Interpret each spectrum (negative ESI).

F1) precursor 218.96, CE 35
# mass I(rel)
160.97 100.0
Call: Ion formula probably C8H5Cl2O3-. Eluted at 866 s.

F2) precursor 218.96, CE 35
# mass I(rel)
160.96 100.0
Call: Tentatively 2,4-Dichlorophenoxyacetic acid, O=C(O)COc1ccc(Cl)cc1Cl (C8H6Cl2O3, [M-H]-). Eluted at 868 s.

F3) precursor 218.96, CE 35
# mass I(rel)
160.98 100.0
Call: Ion formula probably C8H5Cl2O3-. Eluted at 869 s.

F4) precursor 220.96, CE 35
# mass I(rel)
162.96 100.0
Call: The ion is C8H5Cl2O3-. What was isolated is the M+2 isotope of that ion. Eluted at 870 s.

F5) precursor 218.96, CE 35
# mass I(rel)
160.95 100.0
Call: Ion formula probably C8H5Cl2O3-. A better scan would help confirm this. Eluted at 871 s.

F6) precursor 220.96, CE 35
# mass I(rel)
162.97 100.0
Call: The ion is C8H5Cl2O3-. What was isolated is the M+2 isotope of that ion. Eluted at 872 s.

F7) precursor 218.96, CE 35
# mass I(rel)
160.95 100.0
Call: [M-H]- of C8H6Cl2O3, probably 2,4-Dichlorophenoxyacetic acid, O=C(O)COc1ccc(Cl)cc1Cl. Eluted at 873 s.

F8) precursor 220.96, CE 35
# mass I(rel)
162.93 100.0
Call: The ion is C8H5Cl2O3-. What was isolated is the M+2 isotope of that ion. Eluted at 874 s.

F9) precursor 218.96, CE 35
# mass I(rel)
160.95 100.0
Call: Ion formula probably C8H5Cl2O3-. Eluted at 874 s.

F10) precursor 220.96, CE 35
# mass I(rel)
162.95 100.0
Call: The ion is C8H5Cl2O3-. What was isolated is the M+2 isotope of that ion. Eluted at 875 s.

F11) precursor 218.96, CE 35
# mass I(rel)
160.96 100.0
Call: The ion is C8H5Cl2O3-. A better scan would help confirm this. Eluted at 876 s.

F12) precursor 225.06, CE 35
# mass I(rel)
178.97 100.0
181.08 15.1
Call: Ion formula probably C7H13O8-. A better scan would help confirm this. Eluted at 877 s.

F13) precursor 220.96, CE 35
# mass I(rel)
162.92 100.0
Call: The ion is C8H5Cl2O3-. What was isolated is the M+2 isotope of that ion. Eluted at 877 s.

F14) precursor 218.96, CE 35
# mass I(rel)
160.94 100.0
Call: The ion is C8H5Cl2O3-. A better scan would help confirm this. Eluted at 878 s.

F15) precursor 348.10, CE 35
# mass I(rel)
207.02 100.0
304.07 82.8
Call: Tentatively Ampicillin, CC1(C)SC2C(NC(=O)C(N)c3ccccc3)C(=O)N2C1C(=O)O or a related isomer (C16H19N3O4S, [M-H]-). A better scan would help confirm this. Estimated probability 0.68. Eluted at 878 s.
Structure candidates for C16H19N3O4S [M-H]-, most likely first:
Ampicillin, CC1(C)SC2C(NC(=O)C(N)c3ccccc3)C(=O)N2C1C(=O)O (0.68)
Penicillin T, CC1(C)SC2C(NC(=O)Cc3ccc(N)cc3)C(=O)N2C1C(=O)O (0.03)
not listed (0.29)

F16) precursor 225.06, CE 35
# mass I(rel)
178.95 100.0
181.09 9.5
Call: Ion formula probably C7H13O8-. A better scan would help confirm this. Eluted at 878 s.

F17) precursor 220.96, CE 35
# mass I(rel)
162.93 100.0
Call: The ion is C8H5Cl2O3-. What was isolated is the M+2 isotope of that ion. Eluted at 879 s.

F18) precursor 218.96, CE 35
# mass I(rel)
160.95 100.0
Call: Tentatively 2,4-Dichlorophenoxyacetic acid, O=C(O)COc1ccc(Cl)cc1Cl (C8H6Cl2O3, [M-H]-). Eluted at 880 s.

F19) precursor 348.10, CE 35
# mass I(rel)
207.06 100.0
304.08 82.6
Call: Tentatively Ampicillin, CC1(C)SC2C(NC(=O)C(N)c3ccccc3)C(=O)N2C1C(=O)O or a related isomer (C16H19N3O4S, [M-H]-). A better scan would help confirm this. Estimated probability 0.68. Eluted at 880 s.
Structure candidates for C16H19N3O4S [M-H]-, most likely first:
Ampicillin, CC1(C)SC2C(NC(=O)C(N)c3ccccc3)C(=O)N2C1C(=O)O (0.68)
Penicillin T, CC1(C)SC2C(NC(=O)Cc3ccc(N)cc3)C(=O)N2C1C(=O)O (0.03)
not listed (0.29)

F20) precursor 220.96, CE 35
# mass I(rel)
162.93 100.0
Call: The ion is C8H5Cl2O3-. What was isolated is the M+2 isotope of that ion. Eluted at 880 s.

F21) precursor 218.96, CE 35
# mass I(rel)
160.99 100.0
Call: The ion is C8H5Cl2O3-. A better scan would help confirm this. Eluted at 881 s.

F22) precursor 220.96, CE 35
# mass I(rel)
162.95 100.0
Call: The ion is C8H5Cl2O3-. What was isolated is the M+2 isotope of that ion. Eluted at 882 s.

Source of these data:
Listed for the study as a whole: Jatropha curcas, blank sample
MS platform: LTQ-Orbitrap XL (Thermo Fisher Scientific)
This injection: tissue: fruit; organism: Jatropha curcas; isolate: KDRI2022_SE15_JC0004; dev stage: stage 4
Data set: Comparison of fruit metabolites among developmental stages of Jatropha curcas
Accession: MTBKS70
